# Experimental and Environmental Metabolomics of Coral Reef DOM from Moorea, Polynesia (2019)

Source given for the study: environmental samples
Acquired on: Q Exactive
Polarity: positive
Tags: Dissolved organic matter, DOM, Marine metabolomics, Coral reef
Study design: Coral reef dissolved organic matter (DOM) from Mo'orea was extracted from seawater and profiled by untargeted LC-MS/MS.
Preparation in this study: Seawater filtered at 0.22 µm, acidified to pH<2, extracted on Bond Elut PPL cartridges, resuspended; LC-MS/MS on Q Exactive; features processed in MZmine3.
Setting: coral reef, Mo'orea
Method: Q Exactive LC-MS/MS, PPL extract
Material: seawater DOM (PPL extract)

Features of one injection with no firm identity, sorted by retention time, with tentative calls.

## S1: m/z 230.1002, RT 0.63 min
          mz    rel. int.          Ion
     85.0287          783 C4H5O2+ (loss of C4H12NNaO3)
     97.0283          999 C5H5O2+ (loss of C3H12NNaO3)
    130.1232          687
    166.0869          564
    170.0821          465 C8H12NO3+ (loss of H5NaO2)
    170.1184          704
    184.0972          633
    212.1268          428
    213.0169          598
    230.0986          933  precursor
What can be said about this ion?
Tentative composition C8H17NNaO5+. This ion alone may not settle the call. Confidence 0.78.

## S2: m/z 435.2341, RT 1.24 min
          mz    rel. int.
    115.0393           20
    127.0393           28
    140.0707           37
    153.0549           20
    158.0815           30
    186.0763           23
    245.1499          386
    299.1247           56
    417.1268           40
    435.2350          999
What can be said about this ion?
Fragments with one fitting formula: 158.0815 C7H12NO3+, 153.0549 C8H9O3+, 140.0707 C7H10NO2+, 127.0393 C6H7O3+, 115.0393 C5H7O3+. Formula candidates: C19H35N2O9+ (69% of fragment height).

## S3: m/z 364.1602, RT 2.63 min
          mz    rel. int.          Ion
     83.0493          280     C5H7O+
     95.0492          305     C6H7O+
    138.0551          999   C7H8NO2+
    188.0920          473 C8H14NO4+ (loss of C7H12O5)
    230.1022          576 C10H16NO5+ (loss of C5H10O4)
    283.0814          272 C13H15O7+ (loss of C2H11NO2)
    293.1023          289 C15H17O6+ (loss of H9NO3)
    311.0761          275
    311.1125          380 C15H19O7+ (loss of 2 H2O + NH3)
    346.1307          273
Identity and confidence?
Tentative composition C15H26NO9+. Confidence 0.79.
